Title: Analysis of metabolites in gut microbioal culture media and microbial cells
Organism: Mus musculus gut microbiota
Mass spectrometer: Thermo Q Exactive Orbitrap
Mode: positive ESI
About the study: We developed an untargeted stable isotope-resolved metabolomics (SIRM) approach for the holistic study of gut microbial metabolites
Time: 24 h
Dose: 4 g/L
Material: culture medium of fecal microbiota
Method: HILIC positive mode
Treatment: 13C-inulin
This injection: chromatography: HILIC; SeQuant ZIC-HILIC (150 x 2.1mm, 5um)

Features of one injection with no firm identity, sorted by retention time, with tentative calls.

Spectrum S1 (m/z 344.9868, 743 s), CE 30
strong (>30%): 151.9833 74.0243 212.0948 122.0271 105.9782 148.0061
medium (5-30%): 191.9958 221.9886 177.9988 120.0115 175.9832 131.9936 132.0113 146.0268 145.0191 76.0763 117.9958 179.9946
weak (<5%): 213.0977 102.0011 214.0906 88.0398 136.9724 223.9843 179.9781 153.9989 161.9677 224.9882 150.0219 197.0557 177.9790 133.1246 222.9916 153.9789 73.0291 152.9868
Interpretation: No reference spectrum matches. No confident formula. Fragments with one fitting formula: 76.0763 C3H10NO+, 74.0243 C2H4NO2+.

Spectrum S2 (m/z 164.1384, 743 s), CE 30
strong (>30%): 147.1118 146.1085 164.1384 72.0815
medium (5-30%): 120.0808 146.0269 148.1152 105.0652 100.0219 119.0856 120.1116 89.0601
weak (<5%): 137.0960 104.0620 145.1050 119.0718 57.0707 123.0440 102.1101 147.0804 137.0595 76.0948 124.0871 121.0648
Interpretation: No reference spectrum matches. No confident formula. Losses from the precursor: NH3 to 147.1118. Fragments with one fitting formula: 89.0601 C4H9O2+, 72.0815 C4H10N+.

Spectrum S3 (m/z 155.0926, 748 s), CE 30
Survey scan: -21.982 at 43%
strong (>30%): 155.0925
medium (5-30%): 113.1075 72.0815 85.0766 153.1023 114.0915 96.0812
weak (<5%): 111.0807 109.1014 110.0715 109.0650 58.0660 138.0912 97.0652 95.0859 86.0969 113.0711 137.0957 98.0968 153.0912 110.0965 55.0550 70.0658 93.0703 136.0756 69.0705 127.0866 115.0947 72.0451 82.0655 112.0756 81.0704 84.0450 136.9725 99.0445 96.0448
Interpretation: Best ion formula, uncertain: C6H11N4O+.

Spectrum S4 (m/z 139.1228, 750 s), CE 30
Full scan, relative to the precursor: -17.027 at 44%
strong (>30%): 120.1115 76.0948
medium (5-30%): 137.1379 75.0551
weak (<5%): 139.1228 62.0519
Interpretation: Best ion formula, uncertain: C8H15N2+. Another ion of the same compound would help confirm this. Much of the strong signal is not assigned to this ion.

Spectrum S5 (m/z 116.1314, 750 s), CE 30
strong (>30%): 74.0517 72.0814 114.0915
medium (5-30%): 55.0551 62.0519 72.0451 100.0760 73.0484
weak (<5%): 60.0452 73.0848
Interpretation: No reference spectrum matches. No confident formula. Fragments with one fitting formula: 72.0814 C4H10N+. The spectrum may be mixed.

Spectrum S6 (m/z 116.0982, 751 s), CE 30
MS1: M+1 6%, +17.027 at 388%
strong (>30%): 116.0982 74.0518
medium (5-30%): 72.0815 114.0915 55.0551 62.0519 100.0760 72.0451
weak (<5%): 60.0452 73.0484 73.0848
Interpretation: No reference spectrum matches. No confident formula. Losses from the precursor: C3H6 to 74.0518.

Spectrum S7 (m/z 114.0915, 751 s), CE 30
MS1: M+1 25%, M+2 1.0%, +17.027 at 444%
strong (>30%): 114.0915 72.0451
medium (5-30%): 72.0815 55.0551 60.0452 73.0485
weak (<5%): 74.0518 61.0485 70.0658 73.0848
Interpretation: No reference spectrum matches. No confident formula. Losses from the precursor: C2H2O to 72.0815, C3H6 to 72.0451. Fragments with one fitting formula: 72.0815 C4H10N+, 72.0451 C3H6NO+.

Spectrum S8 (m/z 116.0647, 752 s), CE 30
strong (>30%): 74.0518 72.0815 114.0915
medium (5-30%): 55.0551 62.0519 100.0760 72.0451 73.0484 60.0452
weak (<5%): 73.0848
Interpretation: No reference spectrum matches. No confident formula. The spectrum may be mixed.

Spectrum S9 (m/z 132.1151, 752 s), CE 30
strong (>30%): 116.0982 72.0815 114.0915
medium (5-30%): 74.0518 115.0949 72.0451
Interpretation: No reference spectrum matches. No confident formula. Fragments with one fitting formula: 72.0815 C4H10N+, 72.0451 C3H6NO+. The spectrum may be mixed.

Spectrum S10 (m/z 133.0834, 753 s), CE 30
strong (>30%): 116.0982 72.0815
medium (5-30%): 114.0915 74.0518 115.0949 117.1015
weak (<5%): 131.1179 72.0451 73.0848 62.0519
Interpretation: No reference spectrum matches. No confident formula. The spectrum may be mixed.

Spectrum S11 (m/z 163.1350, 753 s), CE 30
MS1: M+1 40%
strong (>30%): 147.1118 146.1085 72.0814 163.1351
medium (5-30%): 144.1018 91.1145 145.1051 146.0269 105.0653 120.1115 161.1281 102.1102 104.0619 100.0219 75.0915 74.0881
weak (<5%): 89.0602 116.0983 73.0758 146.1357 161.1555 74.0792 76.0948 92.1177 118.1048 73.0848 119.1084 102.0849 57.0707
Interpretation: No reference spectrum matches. No confident formula. Losses from the precursor: NH3 to 146.1085.

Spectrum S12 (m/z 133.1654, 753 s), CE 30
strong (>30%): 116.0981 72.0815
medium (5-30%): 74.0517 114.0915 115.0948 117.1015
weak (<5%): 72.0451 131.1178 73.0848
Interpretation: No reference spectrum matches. No confident formula. The spectrum may be mixed.

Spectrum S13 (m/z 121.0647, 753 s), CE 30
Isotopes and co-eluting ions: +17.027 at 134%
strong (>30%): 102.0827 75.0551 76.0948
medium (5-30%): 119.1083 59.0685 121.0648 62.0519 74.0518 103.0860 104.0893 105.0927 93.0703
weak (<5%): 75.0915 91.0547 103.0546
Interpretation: Ion formula C8H9O+; adduct and structure open. This scan alone may not settle the call. Much of the strong signal is not assigned to this ion.

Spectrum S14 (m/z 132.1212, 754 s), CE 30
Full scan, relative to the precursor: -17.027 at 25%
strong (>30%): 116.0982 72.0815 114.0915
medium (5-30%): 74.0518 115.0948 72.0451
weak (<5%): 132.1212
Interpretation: Ion formula C6H15N2O+; adduct and structure open. The selected precursor is its M+1 isotope peak.

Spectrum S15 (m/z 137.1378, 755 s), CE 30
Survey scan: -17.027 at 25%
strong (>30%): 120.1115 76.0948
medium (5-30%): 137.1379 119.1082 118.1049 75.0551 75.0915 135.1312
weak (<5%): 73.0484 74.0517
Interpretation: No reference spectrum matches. No confident formula. Losses from the precursor: NH3 to 120.1115. Fragments with one fitting formula: 75.0915 C3H11N2+.

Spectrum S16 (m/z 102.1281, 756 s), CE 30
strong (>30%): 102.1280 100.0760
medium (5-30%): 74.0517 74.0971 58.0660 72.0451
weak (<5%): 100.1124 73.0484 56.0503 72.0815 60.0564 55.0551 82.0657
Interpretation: Best ion formula, uncertain: C6H16N+. The spectrum may be mixed.
